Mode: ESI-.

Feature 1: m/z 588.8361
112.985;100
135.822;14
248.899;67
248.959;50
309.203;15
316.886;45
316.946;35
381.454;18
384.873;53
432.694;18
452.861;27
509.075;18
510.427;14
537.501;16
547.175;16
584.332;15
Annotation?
Likely inorganic or metal-containing ion. Confidence 0.80. The spectrum may be mixed. RT 199 s. CE 35.

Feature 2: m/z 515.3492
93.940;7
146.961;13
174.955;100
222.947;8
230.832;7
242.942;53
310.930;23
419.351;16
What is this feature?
Tentative composition C29H52ClO5-. This ion alone may not settle the call. Much of the strong signal is not assigned to this ion. The spectrum may be mixed. RT 199 s. CE 35.

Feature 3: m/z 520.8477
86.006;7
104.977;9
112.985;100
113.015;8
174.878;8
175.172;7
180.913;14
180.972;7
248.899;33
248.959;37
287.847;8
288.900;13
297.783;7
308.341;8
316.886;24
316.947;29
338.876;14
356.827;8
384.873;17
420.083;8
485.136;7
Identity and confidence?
Likely inorganic or metal-containing ion. Confidence 0.80. The spectrum may be mixed. RT 199 s. CE 35.

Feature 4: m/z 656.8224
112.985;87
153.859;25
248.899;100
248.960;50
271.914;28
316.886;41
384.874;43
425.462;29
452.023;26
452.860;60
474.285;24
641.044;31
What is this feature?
Likely inorganic or metal-containing ion. Confidence 0.80. The spectrum may be mixed. RT 199 s. CE 35.

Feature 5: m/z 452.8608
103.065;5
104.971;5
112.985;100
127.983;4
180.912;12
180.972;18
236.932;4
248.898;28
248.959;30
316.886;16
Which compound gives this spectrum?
Likely inorganic or metal-containing ion. Confidence 0.80. The spectrum may be mixed. RT 200 s. CE 35.

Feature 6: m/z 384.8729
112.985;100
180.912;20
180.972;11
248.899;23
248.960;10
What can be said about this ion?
Likely inorganic or metal-containing ion. Confidence 0.80. The spectrum may be mixed. RT 200 s. CE 35.

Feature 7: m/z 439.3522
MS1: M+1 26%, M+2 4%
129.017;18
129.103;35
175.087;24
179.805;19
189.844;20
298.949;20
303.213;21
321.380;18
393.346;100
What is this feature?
Mass differences fit CH2O2 to 393.346. Candidate ion formulas, none certain: C25H47N2O4- 0.71. Assuming C25H47N2O4-: main product ions: 393.346 C24H45N2O2-, 175.087 C10H11N2O-, 129.103 C6H13N2O-, 129.017 C5H5O4-. RT 201 s. CE 35.

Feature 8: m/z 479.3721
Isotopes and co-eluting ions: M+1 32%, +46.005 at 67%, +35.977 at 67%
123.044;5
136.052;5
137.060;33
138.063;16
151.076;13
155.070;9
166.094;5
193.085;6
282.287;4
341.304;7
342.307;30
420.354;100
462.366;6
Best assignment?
Ion formula C29H51O5-; adduct and structure open. This ion alone may not settle the call. Much of the strong signal is not assigned to this ion. RT 203 s. CE 35.

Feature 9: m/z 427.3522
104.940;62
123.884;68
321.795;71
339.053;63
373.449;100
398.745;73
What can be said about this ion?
Tentative composition C24H47N2O4-. This scan alone may not settle the call. Much of the strong signal is not assigned to this ion. The spectrum may be mixed. RT 204 s. CE 35.

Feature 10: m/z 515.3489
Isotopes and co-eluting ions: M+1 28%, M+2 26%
114.852;19
123.164;19
137.060;43 C8H9O2-
164.047;23
244.886;18
246.721;19
248.857;18
272.809;21
341.303;27 C21H41O3-
419.352;100 C27H47O3- (C2H5ClO2 lost)
453.306;18
479.374;38 C29H51O5- (HCl lost)
Identity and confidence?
Tentative composition C29H52ClO5-. This ion alone may not settle the call. Confidence 0.66. RT 204 s. CE 35.

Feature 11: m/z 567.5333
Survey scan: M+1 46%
283.263;100 C18H35O2-
What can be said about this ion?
Tentative composition C36H71O4-. Confidence 0.65. RT 205 s. CE 35.

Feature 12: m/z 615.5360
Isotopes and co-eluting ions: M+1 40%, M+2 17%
283.263;100 C18H35O2-
What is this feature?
C38H72NaO4-; most likely C38H74O4 as [M+Na-2H]-. No structure assigned. Class: Fatty Acyls. This ion alone may not settle the call. Confidence 0.84. RT 206 s. CE 35.

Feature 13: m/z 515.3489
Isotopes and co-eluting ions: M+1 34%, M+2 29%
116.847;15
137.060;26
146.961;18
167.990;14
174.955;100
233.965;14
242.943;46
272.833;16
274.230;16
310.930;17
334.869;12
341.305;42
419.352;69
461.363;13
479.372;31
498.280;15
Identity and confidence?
Tentative composition C29H52ClO5-. This ion alone may not settle the call. Much of the strong signal is not assigned to this ion. RT 207 s. CE 35.

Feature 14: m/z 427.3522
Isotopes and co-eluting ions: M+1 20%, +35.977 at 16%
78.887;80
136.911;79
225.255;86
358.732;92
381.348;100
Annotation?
Tentative composition C24H47N2O4-. This scan alone may not settle the call. Much of the strong signal is not assigned to this ion. RT 208 s. CE 35.

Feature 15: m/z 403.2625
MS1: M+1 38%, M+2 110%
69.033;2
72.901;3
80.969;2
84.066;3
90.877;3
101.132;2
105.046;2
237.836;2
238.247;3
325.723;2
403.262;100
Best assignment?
Ion formula C28H35O2-; adduct and structure open. This scan alone may not settle the call. RT 208 s. CE 35.

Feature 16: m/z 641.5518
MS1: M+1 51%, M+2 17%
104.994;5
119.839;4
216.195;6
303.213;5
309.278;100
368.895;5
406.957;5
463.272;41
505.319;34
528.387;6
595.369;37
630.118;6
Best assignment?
C42H73O4-; most likely C42H74O4 as [M-H]-. No structure assigned. Much of the strong signal is not assigned to this ion. RT 208 s. CE 35.

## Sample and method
Source: Homo sapiens
MS platform: Obitrap ID-X Tribrid
This injection: clinical group: deceased body donor; decomposition stage: Fresh; method: HILIC, negative ESI, metabolomics; time: 2-10 days (fresh, pre-placement); material: tibial bone
Study: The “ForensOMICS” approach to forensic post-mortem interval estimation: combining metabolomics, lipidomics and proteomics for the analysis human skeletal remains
